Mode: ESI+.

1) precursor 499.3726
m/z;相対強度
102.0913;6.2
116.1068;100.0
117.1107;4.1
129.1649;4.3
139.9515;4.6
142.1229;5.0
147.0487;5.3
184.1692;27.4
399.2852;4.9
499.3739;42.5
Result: Ion formula probably C27H51N2O6+. (p = 0.73). Elutes at 97 s.

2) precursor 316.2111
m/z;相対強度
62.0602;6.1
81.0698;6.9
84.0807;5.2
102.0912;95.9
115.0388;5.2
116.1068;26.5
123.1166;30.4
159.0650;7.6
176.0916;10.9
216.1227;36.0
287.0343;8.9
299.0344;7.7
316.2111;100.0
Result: Tentatively COC(=O)CCC(=O)OCCN1C(C)(C)CC(O)CC1(C)C or a related isomer (C16H29NO5, [M+H]+). (p = 0.52). Elutes at 97 s.
Chance of each structure for C16H29NO5 [M+H]+: COC(=O)CCC(=O)OCCN1C(C)(C)CC(O)CC1(C)C (17%); C=C(CC(=O)OC)OOCCN1C(C)(C)CC(O)CC1(C)C (6%); COC(=O)CCC(=O)OCCN1C(C)(C)CCC(O)C1(C)C (5%); COC(=O)CCC(=O)OC1CC(C)(C)N(CCO)C(C)(C)C1 (in silico) (3%); something else (69%)

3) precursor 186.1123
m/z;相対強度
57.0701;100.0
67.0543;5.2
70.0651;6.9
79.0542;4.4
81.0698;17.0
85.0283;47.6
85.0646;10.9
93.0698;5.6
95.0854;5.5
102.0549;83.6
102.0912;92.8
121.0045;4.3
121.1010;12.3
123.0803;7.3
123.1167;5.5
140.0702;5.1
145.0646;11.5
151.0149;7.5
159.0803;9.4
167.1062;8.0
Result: Neutral losses: C5H7NO3 to 57.0701. Likely formula C9H15NO3 ([M+H]+, ion C9H16NO3+). (p = 0.82). Elutes at 94 s.
Chance of each structure for C9H15NO3 [M+H]+: CC(=O)CC(=O)NC(=O)CC(C)C (in silico) (7%); 2-methyl-N-(3-oxobutanoyl)butanamide, CCC(C)C(=O)NC(=O)CC(C)=O (6%); N-(3-oxobutanoyl)pentanamide, CCCCC(=O)NC(=O)CC(C)=O (4%); something else (83%)

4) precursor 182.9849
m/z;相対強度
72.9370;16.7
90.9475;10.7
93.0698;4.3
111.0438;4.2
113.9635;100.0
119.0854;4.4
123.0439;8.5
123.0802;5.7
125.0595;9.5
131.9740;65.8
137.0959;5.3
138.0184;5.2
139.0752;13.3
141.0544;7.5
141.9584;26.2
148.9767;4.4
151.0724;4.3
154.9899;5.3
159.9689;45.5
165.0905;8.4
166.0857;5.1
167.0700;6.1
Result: Reads as iron adduct ion (FeC5H7N2O2+). This scan alone may not settle the call. (p = 0.92). Elutes at 98 s.

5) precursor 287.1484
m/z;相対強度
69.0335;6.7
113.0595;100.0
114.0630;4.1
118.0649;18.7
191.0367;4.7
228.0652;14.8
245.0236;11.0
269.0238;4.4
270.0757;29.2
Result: Tentatively C=C(C)C(=O)OCCOCCOCCOC(=O)C(=C)C (C14H22O6, [M+H]+). (p = 0.60). Elutes at 92 s.
Chance of each structure for C14H22O6 [M+H]+: C=C(C)C(=O)OCCOCCOCCOC(=O)C(=C)C (60%); something else (40%)

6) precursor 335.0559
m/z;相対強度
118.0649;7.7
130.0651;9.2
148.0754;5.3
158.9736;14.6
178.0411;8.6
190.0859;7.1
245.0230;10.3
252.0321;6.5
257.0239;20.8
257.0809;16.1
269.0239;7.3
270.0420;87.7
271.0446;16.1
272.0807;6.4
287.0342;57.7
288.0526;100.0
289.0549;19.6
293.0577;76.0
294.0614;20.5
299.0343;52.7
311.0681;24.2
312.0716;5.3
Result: Neutral losses: 2 H2O to 299.0343. Likely formula C13H16Cl2N2O4 ([M+H]+, ion C13H17Cl2N2O4+). Elutes at 93 s.

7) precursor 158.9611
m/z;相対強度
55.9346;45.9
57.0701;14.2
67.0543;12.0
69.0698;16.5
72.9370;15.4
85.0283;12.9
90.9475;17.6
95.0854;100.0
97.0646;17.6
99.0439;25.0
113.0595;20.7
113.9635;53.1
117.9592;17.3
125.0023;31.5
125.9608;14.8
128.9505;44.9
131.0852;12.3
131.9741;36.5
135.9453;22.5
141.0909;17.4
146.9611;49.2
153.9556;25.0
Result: Reads as iron adduct ion (FeC3H5NO3+). (p = 0.97). Elutes at 92 s.

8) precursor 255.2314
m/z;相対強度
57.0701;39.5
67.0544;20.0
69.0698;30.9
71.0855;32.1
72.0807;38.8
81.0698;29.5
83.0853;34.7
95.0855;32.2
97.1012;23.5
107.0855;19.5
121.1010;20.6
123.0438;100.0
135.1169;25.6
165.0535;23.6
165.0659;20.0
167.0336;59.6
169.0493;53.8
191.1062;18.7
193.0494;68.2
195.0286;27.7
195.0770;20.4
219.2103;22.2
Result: Neutral losses: 2 H2O to 219.2103. The ion is C16H31O2+. Elutes at 92 s.

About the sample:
Organism: Alternaria
Mass spectrometer: Q Exactive
Material: fungal culture extract
Extract: ethyl acetate
Time: 3 weeks
Method: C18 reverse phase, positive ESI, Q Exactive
Title: Chemical and Genetic Fungal Diversity
Keywords: LCMS, ALTERNARIA
